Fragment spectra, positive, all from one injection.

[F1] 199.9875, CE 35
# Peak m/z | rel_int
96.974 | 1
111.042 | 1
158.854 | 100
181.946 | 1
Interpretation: Reads as inorganic or metal-containing ion. The spectrum may be mixed. tR 34.3 min.

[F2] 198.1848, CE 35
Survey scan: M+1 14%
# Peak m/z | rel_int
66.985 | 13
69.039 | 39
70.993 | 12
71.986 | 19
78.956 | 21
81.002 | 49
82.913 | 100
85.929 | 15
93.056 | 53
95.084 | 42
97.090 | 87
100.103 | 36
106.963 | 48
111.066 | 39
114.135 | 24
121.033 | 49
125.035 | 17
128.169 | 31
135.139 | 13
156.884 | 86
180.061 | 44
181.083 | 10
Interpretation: No formula scored well. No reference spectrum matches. tR 34.4 min.

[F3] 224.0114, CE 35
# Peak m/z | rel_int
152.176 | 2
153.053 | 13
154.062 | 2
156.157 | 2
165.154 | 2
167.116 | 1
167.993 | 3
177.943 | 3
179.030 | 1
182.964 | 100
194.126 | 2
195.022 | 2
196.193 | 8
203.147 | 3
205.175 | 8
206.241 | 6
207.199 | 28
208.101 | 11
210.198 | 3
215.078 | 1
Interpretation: Reads as inorganic or metal-containing ion. This scan alone may not settle the call. The spectrum may be mixed. tR 34.5 min.

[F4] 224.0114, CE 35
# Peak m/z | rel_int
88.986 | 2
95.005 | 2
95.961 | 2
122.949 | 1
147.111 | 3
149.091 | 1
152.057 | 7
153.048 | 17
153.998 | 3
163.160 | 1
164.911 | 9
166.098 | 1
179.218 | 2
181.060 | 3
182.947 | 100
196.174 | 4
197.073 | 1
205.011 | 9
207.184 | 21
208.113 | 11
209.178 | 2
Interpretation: Reads as inorganic or metal-containing ion. This scan alone may not settle the call. tR 34.5 min.

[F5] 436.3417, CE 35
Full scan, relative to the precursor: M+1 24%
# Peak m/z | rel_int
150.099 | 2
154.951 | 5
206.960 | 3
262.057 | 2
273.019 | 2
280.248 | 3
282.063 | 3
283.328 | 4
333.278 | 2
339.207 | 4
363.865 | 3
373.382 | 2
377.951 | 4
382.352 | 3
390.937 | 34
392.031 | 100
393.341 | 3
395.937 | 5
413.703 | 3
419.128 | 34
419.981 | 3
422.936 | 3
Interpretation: Best ion formula, uncertain: C26H46NO4+. Much of the strong signal is not assigned to this ion. tR 34.6 min.

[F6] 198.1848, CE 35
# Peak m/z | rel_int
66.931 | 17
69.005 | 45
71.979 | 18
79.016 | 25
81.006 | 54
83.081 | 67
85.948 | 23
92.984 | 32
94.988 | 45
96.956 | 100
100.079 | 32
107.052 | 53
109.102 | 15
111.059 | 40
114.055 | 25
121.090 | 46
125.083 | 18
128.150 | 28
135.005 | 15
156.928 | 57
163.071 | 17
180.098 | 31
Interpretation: Best ion formula, uncertain: C12H24NO+. Much of the strong signal is not assigned to this ion. tR 34.9 min.

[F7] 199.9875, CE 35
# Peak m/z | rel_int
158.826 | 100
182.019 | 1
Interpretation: Reads as inorganic or metal-containing ion. This scan alone may not settle the call. tR 35.1 min.

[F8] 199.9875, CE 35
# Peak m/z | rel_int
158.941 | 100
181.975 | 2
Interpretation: Reads as inorganic or metal-containing ion. The spectrum may be mixed. tR 35.2 min.

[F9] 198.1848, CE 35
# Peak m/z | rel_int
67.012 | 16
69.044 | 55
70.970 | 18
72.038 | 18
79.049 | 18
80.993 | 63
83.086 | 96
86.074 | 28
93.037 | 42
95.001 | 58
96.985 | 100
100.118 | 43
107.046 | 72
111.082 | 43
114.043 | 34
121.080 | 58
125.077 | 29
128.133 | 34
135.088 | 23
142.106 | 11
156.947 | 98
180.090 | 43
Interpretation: Best ion formula, uncertain: C12H24NO+. Much of the strong signal is not assigned to this ion. tR 35.3 min.

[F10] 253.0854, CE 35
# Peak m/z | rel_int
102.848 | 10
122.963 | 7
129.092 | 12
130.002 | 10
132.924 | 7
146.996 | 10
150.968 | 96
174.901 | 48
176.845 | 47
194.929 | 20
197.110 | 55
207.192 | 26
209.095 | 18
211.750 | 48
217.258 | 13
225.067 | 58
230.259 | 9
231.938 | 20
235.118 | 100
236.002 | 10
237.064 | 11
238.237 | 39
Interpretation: No formula scored well. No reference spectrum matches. The spectrum may be mixed. tR 35.4 min.

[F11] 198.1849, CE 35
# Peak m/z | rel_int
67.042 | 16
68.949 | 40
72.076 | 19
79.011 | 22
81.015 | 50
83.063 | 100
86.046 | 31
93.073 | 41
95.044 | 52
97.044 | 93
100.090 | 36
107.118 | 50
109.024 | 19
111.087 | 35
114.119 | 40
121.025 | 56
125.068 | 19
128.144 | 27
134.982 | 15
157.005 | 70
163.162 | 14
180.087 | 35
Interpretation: Best ion formula, uncertain: C12H24NO+. Much of the strong signal is not assigned to this ion. The spectrum may be mixed. tR 35.8 min.

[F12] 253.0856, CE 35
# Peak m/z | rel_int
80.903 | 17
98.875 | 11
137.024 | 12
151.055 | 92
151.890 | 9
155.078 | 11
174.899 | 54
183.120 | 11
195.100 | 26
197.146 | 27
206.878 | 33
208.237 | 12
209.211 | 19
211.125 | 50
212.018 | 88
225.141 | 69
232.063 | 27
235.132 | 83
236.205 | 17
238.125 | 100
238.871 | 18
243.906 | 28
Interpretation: Best ion formula, uncertain: C16H13O3+. Much of the strong signal is not assigned to this ion. tR 35.9 min.

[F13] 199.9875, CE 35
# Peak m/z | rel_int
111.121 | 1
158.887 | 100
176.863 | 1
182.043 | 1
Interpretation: Reads as inorganic or metal-containing ion. tR 36.0 min.

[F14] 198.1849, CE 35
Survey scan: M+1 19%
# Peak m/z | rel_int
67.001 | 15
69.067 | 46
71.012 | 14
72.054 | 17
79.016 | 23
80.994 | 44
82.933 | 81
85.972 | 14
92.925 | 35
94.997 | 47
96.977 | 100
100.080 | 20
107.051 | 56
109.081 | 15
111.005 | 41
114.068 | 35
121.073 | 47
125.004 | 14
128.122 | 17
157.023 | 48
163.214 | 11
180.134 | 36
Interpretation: Best ion formula, uncertain: C12H24NO+. Much of the strong signal is not assigned to this ion. tR 36.1 min.

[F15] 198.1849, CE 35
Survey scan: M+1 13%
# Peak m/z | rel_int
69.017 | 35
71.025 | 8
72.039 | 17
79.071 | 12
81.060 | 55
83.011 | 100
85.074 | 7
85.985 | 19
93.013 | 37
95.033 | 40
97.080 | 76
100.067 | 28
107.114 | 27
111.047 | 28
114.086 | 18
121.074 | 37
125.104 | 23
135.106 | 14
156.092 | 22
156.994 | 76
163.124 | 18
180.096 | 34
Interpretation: Best ion formula, uncertain: C12H24NO+. Much of the strong signal is not assigned to this ion. tR 36.2 min.

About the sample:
Acquired on: LTQ-FT (Thermo Fisher Scientific)
This injection: blank or medium control
Study: LC-MS analysis of parsley
